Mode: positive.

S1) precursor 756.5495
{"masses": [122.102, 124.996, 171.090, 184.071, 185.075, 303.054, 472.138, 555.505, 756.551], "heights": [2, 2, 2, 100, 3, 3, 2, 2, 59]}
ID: Composition C42H79NO8P+; not identified further. This scan alone may not settle the call. It comes off at 590 s.

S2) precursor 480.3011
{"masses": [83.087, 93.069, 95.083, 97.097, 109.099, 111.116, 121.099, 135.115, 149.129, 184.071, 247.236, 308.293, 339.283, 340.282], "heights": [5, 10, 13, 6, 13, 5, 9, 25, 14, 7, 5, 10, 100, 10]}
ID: Mass differences fit C2H8NO4P to 339.283. Small ions: 83.087 C6H11+. It comes off at 398 s.

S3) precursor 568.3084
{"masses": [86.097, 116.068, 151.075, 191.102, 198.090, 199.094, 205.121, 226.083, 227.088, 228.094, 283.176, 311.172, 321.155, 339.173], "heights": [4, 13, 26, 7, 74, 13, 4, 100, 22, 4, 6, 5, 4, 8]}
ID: Best ion formula, uncertain: C29H46NO10+. This scan alone may not settle the call. (p = 0.77). It comes off at 347 s.
Peak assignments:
  151.075 = C9H11O2+
  198.090 = C13H12NO+
  205.121 = C13H17O2+
  226.083 = C11H14O5+•
  283.176 = C12H27O7+
  321.155 = C14H25O8+

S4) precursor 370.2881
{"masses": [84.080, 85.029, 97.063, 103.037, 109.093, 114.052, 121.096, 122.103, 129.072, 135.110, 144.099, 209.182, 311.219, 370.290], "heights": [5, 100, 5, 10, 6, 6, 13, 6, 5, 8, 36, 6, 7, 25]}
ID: Small ions: 121.096 C4H13N2O2+, 85.029 C4H5O2+, 84.080 C5H10N+. It comes off at 410 s.

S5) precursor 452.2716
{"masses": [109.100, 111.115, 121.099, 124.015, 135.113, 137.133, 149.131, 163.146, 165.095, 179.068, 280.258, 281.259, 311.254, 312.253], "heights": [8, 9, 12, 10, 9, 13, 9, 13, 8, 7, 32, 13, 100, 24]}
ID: Mass differences fit C2H8NO4P to 311.254. Small ions: 137.133 C10H17+. It comes off at 369 s.

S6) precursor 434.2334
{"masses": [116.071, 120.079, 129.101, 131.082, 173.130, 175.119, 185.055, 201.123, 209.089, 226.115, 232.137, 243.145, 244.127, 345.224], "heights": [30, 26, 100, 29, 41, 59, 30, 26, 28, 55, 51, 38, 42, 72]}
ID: Small ions: 116.071 C5H10NO2+. It comes off at 233 s.

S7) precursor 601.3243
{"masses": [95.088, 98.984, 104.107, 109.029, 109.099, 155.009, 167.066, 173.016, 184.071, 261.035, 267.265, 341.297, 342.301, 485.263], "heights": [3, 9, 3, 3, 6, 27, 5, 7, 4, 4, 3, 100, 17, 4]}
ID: Best ion formula, uncertain: C32H51NaO7P+. Another ion of the same compound would help confirm this. (p = 0.66). It comes off at 410 s.

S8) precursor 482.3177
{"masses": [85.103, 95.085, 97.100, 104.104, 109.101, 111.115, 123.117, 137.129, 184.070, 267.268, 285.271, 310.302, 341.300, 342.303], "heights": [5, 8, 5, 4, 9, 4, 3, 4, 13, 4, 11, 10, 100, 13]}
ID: Mass differences fit C2H8NO4P to 341.300. Small ions: 109.101 C8H13+, 97.100 C7H13+. It comes off at 426 s.

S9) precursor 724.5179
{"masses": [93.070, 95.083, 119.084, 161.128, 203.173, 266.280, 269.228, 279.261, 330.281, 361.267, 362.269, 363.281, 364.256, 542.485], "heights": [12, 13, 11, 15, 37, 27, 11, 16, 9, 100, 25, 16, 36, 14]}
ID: Small ions: 93.070 C7H9+. It comes off at 537 s.

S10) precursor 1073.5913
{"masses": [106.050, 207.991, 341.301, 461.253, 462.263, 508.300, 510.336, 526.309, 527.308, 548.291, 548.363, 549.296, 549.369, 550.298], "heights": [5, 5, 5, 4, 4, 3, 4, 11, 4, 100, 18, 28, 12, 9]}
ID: Best ion formula, uncertain: C48H96N2NaO18P2+. This scan alone may not settle the call. Some main peaks are unassigned, so the spectrum may be mixed. It comes off at 425 s.

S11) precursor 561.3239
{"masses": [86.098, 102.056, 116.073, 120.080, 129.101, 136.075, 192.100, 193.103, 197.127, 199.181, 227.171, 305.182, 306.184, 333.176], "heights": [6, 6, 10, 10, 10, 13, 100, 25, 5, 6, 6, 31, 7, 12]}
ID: C29H45N4O7+; most likely C29H44N4O7 as [M+H]+. No structure assigned. This scan alone may not settle the call. (p = 0.82). It comes off at 251 s.
Peak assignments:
  102.056 = C4H8NO2+
  120.080 = C8H10N+
  129.101 = C6H13N2O+
  136.075 = C8H10NO+
  197.127 = C10H17N2O2+
  199.181 = C11H23N2O+
  305.182 = C12H25N4O5+
  333.176 = C13H25N4O6+

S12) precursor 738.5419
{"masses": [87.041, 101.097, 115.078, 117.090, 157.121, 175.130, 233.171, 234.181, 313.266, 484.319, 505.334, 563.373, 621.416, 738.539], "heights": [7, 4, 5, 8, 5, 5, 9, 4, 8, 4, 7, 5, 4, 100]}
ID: Best ion formula, uncertain: C42H77NO7P+. This scan alone may not settle the call. (p = 0.76). It comes off at 618 s.
Peak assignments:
  101.097 = C6H13O+
  117.090 = C6H13O2+
  157.121 = C9H17O2+
  484.319 = C26H47NO5P+
  505.334 = C29H48NO4P+•
  563.373 = C32H54NO5P+•
  621.416 = C35H60NO6P+•
  738.539 = C42H77NO7P+ precursor

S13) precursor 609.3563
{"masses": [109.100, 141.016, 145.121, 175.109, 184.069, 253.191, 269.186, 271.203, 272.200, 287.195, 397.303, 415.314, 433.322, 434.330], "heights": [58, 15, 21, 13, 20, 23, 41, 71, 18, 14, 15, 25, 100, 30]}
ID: Mass differences fit C6H8O6 to 433.322. It comes off at 329 s.

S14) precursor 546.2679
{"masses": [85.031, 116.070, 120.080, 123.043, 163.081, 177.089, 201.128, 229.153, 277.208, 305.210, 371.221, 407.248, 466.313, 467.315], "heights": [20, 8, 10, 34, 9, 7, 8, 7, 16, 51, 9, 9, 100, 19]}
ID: Best ion formula, uncertain: C26H44NO9S+. This scan alone may not settle the call. (p = 0.66). It comes off at 315 s.
Peak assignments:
  116.070 = C5H10NO2+
  120.080 = C8H10N+
  123.043 = C7H7O2+
  201.128 = C14H17O+
  305.210 = C19H29O3+
  371.221 = C23H31O4+
  466.313 = C26H44NO6+ (loss of SO3)
Candidates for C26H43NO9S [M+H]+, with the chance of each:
  C[N+](C)(C)CC(CC(=O)[O-])OC(=O)CCCCCCCCCCCCc1cc(O)cc(OS(=O)(=O)O)c1 (in silico) 0.14
  none of these 0.86

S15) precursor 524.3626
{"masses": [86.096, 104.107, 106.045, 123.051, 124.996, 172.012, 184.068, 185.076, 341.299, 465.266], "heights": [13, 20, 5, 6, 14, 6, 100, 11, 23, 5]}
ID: Small ions: 104.107 C5H14NO+, 86.096 C5H12N+. Often a marker: 104.107 (choline); isomers are possible. It comes off at 507 s.

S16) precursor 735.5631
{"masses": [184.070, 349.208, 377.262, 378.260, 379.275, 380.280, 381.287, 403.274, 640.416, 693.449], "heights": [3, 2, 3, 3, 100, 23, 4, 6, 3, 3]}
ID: Candidate ion formulas, none certain: C39H80N2O8P+ (score 0.12, explains 87%). It comes off at 495 s.

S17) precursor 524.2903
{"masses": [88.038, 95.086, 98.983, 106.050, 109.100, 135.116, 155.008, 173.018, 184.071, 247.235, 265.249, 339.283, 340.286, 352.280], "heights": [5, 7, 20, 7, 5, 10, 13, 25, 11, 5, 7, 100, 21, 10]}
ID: Small ions: 135.116 C10H15+, 106.050 C3H8NO3+, 95.086 C7H11+. It comes off at 396 s.

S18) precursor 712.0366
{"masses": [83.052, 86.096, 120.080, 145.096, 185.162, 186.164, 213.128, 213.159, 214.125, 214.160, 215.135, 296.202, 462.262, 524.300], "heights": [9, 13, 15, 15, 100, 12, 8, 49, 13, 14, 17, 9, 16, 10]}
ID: Small ions: 145.096 C6H13N2O2+, 86.096 C5H12N+. It comes off at 276 s.

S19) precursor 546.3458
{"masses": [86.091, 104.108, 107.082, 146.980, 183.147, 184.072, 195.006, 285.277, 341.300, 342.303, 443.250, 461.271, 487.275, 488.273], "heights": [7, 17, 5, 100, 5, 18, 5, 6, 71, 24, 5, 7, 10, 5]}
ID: Mass differences fit C3H9N to 487.275. Small ions: 104.108 C5H14NO+. Often a marker: 104.108 (choline); isomers are possible. It comes off at 437 s.

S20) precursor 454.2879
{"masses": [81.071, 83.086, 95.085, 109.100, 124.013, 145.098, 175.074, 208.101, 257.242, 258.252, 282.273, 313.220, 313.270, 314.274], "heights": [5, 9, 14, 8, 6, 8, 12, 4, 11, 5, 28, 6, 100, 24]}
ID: Mass differences fit C2H8NO4P to 313.270. Small ions: 95.085 C7H11+, 83.086 C6H11+. It comes off at 390 s.

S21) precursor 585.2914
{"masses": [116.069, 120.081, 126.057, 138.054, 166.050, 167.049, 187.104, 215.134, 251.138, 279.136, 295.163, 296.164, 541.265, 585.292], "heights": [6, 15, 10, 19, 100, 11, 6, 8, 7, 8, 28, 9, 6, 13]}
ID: Small ions: 120.081 C8H10N+, 116.069 C5H10NO2+. Often a marker: 120.081 (phenylalanine immonium); isomers are possible. It comes off at 240 s.

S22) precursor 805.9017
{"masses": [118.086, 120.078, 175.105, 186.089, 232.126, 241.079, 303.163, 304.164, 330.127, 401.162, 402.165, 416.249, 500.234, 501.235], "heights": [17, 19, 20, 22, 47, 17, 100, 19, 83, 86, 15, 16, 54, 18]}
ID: Small ions: 118.086 C5H12NO2+. It comes off at 301 s.

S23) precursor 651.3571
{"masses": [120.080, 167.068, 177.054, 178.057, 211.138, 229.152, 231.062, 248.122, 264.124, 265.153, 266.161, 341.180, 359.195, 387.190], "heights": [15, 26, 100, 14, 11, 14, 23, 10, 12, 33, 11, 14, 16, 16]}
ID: Best ion formula, uncertain: C32H51N4O10+. This scan alone may not settle the call. (p = 0.74). It comes off at 257 s.
Peak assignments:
  120.080 = C8H10N+
  167.068 = C7H9N3O2+•
  177.054 = C10H9O3+
  211.138 = C6H19N4O4+
  231.062 = C8H11N2O6+
  248.122 = C9H18N3O5+
  264.124 = C14H18NO4+
  265.153 = C14H21N2O3+
  359.195 = C20H27N2O4+
  387.190 = C21H27N2O5+
Candidates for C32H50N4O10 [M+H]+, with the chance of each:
  CC(C)CC(NC(=O)C(Cc1ccccc1)NCC(=O)C(O)C(O)C(O)CO)C(=O)NC(CC(C)C)C(=O)N1CCCC1C(=O)O (in silico) 0.11
  none of these 0.89

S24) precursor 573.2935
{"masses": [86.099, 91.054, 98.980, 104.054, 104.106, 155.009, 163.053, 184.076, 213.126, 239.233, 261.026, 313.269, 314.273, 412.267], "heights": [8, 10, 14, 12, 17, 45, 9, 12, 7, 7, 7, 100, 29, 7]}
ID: Small ions: 104.106 C5H14NO+, 91.054 C7H7+. Often a marker: 104.106 (choline); isomers are possible. It comes off at 374 s.

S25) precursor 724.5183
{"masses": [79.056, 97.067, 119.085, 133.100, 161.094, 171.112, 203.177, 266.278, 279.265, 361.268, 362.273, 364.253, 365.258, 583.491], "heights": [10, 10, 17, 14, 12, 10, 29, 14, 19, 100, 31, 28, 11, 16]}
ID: Small ions: 133.100 C10H13+, 119.085 C9H11+. It comes off at 570 s.

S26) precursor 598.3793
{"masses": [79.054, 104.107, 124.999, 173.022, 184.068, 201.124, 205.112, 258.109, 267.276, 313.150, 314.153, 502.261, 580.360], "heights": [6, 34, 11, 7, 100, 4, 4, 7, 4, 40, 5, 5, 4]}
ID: Small ions: 104.107 C5H14NO+, 79.054 C6H7+. Often a marker: 104.107 (choline); isomers are possible. It comes off at 432 s.

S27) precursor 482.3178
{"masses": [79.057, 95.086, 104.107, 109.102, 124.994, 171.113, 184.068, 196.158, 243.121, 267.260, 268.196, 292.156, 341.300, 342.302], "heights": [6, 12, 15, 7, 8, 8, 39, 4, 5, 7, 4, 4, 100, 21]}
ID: Mass differences fit C2H8NO4P to 341.300. Small ions: 104.107 C5H14NO+, 95.086 C7H11+. It comes off at 424 s.

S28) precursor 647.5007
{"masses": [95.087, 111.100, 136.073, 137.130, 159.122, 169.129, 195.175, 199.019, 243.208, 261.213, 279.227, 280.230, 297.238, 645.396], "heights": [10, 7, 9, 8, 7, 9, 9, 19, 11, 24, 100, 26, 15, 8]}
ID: Unassigned. It comes off at 371 s.

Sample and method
Species: Mus musculus
MS platform: maXis
This injection: background: antibiotic treated (ampicillin, vancomycin, neomycin, metronidazole); material: caecum; method: C18 reverse phase, ESI positive, maXis Impact HD; extract: methanol-water (7:3); health: healthy; treatment: gavage of Tyrosocholic acid
Project: Antibiotic Mice All Tissue
